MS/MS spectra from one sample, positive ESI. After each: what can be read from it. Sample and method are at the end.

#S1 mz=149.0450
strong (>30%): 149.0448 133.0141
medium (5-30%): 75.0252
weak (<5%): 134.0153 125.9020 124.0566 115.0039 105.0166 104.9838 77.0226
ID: Ion formula C5H9O5+; adduct and structure open. A better scan would help confirm this. (p = 0.93). Observed at 5.4 min.
Annotated peaks: m/z 133.0141 C4H5O5+ | m/z 149.0448 C5H9O5+ precursor

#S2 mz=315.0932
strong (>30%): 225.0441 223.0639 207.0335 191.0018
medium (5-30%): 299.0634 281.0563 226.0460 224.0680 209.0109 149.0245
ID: Likely siloxane background ion. (p = 0.95). Observed at 5.3 min.

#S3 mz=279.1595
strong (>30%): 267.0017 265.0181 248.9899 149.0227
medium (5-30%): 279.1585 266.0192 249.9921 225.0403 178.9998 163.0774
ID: Best ion formula, uncertain: C16H23O4+. Some main peaks are unassigned, so the spectrum may be mixed. Observed at 5.4 min.

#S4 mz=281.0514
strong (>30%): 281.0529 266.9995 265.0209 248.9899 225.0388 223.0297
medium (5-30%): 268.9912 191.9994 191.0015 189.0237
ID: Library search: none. Formula: undetermined. Observed at 5.5 min.

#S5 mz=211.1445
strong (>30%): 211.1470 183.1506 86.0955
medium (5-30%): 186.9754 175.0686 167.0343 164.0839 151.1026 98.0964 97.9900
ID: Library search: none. Formula: undetermined. Losses from the precursor: CO to 183.1506. By mass alone: 98.0964 C6H12N+. Observed at 5.3 min.

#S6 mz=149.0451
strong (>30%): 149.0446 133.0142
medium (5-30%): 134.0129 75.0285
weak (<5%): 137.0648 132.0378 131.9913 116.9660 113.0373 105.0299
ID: Ion formula C5H9O5+; adduct and structure open. A better scan would help confirm this. (p = 0.94). Observed at 5.5 min.
Annotated peaks: m/z 133.0142 C4H5O5+ | m/z 149.0446 C5H9O5+ precursor

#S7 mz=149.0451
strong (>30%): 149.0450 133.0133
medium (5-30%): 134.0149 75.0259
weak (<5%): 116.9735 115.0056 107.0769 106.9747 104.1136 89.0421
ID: Ion formula C5H9O5+; adduct and structure open. A better scan would help confirm this. (p = 0.94). Observed at 5.5 min.
Annotated peaks: m/z 133.0133 C4H5O5+ | m/z 149.0450 C5H9O5+ precursor

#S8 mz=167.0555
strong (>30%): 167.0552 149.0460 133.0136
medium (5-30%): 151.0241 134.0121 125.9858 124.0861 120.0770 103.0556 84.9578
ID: Best ion formula, uncertain: C6H15OS2+. Another ion of the same compound would help confirm this. (p = 0.76). Observed at 5.4 min.
Annotated peaks: m/z 133.0136 C5H9S2+ | m/z 149.0460 C6H13S2+ | m/z 151.0241 C5H11OS2+ | m/z 167.0552 C6H15OS2+ precursor

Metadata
Organism: Eggerthella lenta
MS platform: maXis
Preparation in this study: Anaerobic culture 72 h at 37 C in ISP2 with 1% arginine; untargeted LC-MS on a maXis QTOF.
Medium: ISP2 with 1% arginine
Method: maXis
Time: 72 h
Setting: anaerobic, 37 C
Strain: 1160AFAAUCSF
Study: UCSF E lenta cultures of 30 isolates
Tags: culture
